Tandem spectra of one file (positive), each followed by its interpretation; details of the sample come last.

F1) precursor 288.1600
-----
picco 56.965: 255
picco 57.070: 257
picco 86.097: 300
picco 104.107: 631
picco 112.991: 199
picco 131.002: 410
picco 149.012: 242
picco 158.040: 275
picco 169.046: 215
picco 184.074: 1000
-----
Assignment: Low-mass fragments fit 104.107 C5H14NO+, 86.097 C5H12N+, 57.070 C4H9+. Commonly read as 104.107 (choline), though other structures fit. Retention 373 s.

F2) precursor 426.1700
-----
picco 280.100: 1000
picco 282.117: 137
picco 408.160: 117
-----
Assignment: Ion formula probably C19H28N3O6S+. Retention 238 s.
Chance of each structure for C19H27N3O6S [M+H]+: NC(CCC(=O)NC(CSCCCc1ccccc1)C(=O)NCC(=O)O)C(=O)O: 18%; none of these: 82%
Peak assignments: 280.100: C14H18NO3S+; 282.117: C14H20NO3S+; 408.160: C19H26N3O5S+ loss of H2O

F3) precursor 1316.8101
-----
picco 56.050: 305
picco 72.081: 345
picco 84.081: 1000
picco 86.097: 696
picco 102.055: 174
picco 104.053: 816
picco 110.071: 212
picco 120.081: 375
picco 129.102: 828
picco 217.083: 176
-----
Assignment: Low-mass fragments fit 129.102 C6H13N2O+, 120.081 C8H10N+, 110.071 C5H8N3+, 102.055 C4H8NO2+, 86.097 C5H12N+, 84.081 C5H10N+, 72.081 C4H10N+, 56.050 C3H6N+. Commonly read as 120.081 (phenylalanine immonium), 110.071 (histidine immonium), 86.097 (leucine or isoleucine immonium), though other structures fit. Retention 265 s.

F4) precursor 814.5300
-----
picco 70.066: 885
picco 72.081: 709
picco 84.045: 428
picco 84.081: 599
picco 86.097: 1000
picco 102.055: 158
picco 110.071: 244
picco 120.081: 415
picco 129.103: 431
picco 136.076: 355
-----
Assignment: Low-mass fragments fit 136.076 C8H10NO+, 129.103 C6H13N2O+, 120.081 C8H10N+, 110.071 C5H8N3+, 102.055 C4H8NO2+, 86.097 C5H12N+, 84.081 C5H10N+, 84.045 C4H6NO+, 72.081 C4H10N+, 70.066 C4H8N+. Commonly read as 136.076 (tyrosine immonium), 120.081 (phenylalanine immonium), 110.071 (histidine immonium), though other structures fit. Retention 319 s.

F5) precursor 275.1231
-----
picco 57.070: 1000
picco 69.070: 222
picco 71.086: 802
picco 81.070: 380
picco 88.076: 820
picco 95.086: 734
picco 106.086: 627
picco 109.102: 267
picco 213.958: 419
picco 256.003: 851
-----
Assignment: Low-mass fragments fit 109.102 C8H13+, 106.086 C4H12NO2+, 95.086 C7H11+, 88.076 C4H10NO+, 81.070 C6H9+, 71.086 C5H11+, 69.070 C5H9+, 57.070 C4H9+. Retention 371 s.

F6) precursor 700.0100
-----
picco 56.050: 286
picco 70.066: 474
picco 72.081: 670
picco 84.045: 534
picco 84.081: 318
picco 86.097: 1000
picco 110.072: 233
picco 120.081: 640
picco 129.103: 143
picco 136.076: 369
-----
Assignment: Low-mass fragments fit 136.076 C8H10NO+, 129.103 C6H13N2O+, 120.081 C8H10N+, 110.072 C5H8N3+, 86.097 C5H12N+, 84.081 C5H10N+, 84.045 C4H6NO+, 72.081 C4H10N+, 70.066 C4H8N+, 56.050 C3H6N+. Commonly read as 136.076 (tyrosine immonium), 120.081 (phenylalanine immonium), 110.072 (histidine immonium), though other structures fit. Retention 329 s.

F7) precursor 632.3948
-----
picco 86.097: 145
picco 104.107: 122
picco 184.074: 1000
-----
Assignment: Likely the lipid PS 26:1 (C32H60NO10P, [M+H-H2O]+). Retention 413 s.
Peak assignments: 86.097: C5H12N+; 104.107: C5H14NO+; 184.074: C5H15NO4P+

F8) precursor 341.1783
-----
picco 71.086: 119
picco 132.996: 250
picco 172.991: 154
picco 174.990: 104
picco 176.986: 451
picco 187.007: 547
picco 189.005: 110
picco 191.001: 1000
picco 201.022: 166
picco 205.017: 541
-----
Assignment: Low-mass fragments fit 71.086 C5H11+. Retention 501 s.

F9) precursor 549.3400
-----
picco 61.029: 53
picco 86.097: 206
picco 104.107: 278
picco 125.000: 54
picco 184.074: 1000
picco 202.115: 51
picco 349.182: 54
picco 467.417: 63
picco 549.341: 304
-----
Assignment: Low-mass fragments fit 104.107 C5H14NO+, 86.097 C5H12N+, 61.029 C2H5O2+. Commonly read as 104.107 (choline), though other structures fit. Retention 386 s.

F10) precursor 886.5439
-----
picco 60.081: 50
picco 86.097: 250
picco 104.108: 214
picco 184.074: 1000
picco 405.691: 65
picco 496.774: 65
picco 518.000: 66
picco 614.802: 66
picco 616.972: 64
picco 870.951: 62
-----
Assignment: Low-mass fragments fit 104.108 C5H14NO+, 86.097 C5H12N+, 60.081 C3H10N+. Commonly read as 104.108 (choline), though other structures fit. Retention 412 s.

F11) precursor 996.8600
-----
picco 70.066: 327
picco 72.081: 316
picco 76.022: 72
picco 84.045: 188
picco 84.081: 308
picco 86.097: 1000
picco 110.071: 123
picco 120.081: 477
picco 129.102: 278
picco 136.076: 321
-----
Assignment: Low-mass fragments fit 136.076 C8H10NO+, 129.102 C6H13N2O+, 120.081 C8H10N+, 110.071 C5H8N3+, 86.097 C5H12N+, 84.081 C5H10N+, 84.045 C4H6NO+, 72.081 C4H10N+, 70.066 C4H8N+. Commonly read as 136.076 (tyrosine immonium), 120.081 (phenylalanine immonium), 86.097 (leucine or isoleucine immonium), though other structures fit. Retention 334 s.

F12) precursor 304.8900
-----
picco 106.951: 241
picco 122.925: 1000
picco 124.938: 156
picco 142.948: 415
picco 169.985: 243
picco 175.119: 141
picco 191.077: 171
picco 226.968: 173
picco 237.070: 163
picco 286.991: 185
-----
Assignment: Reads as inorganic or metal-containing ion. Retention 14 s.

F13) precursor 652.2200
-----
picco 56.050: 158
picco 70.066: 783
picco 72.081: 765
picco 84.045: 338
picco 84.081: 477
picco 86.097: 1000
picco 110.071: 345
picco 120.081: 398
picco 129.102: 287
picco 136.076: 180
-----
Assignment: Low-mass fragments fit 136.076 C8H10NO+, 129.102 C6H13N2O+, 120.081 C8H10N+, 110.071 C5H8N3+, 86.097 C5H12N+, 84.081 C5H10N+, 84.045 C4H6NO+, 72.081 C4H10N+, 70.066 C4H8N+, 56.050 C3H6N+. Commonly read as 136.076 (tyrosine immonium), 120.081 (phenylalanine immonium), 110.071 (histidine immonium), though other structures fit. Candidate ion formulas, none certain: C25H38N3O17+ (100% of fragment height). Retention 285 s.

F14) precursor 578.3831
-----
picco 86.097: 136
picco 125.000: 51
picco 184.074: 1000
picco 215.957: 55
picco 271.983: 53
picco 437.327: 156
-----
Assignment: Ion C29H57NO8P+, likely [M+H]+ of C29H56NO8P; structure open. Retention 408 s.
Peak assignments: 86.097: C5H12N+; 125.000: C2H6O4P+; 184.074: C5H15NO4P+; 437.327: C26H45O5+

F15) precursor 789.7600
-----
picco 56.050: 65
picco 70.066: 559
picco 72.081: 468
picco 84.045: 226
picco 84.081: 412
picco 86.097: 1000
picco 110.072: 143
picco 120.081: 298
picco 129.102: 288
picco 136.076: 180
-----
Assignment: Low-mass fragments fit 136.076 C8H10NO+, 120.081 C8H10N+, 110.072 C5H8N3+, 86.097 C5H12N+, 84.081 C5H10N+, 84.045 C4H6NO+, 72.081 C4H10N+, 70.066 C4H8N+, 56.050 C3H6N+. Commonly read as 136.076 (tyrosine immonium), 120.081 (phenylalanine immonium), 86.097 (leucine or isoleucine immonium), though other structures fit. Retention 344 s.

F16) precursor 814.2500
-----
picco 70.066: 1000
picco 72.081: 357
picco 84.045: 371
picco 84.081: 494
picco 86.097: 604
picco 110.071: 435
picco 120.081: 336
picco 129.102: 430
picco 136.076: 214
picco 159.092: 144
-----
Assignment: Low-mass fragments fit 159.092 C10H11N2+, 136.076 C8H10NO+, 129.102 C6H13N2O+, 120.081 C8H10N+, 110.071 C5H8N3+, 86.097 C5H12N+, 84.081 C5H10N+, 84.045 C4H6NO+, 72.081 C4H10N+, 70.066 C4H8N+. Commonly read as 136.076 (tyrosine immonium), 120.081 (phenylalanine immonium), 110.071 (histidine immonium), though other structures fit. Retention 275 s.

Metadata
Source: Mus musculus
Acquired on: Q Exactive
Preparation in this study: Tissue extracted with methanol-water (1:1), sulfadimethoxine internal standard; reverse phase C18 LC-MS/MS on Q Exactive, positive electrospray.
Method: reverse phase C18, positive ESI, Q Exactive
Extract: methanol-water (1:1)
Material: esophagus
Study: ABX 3D Mouse Plates 1-16
Keywords: 3DMouse
Accession: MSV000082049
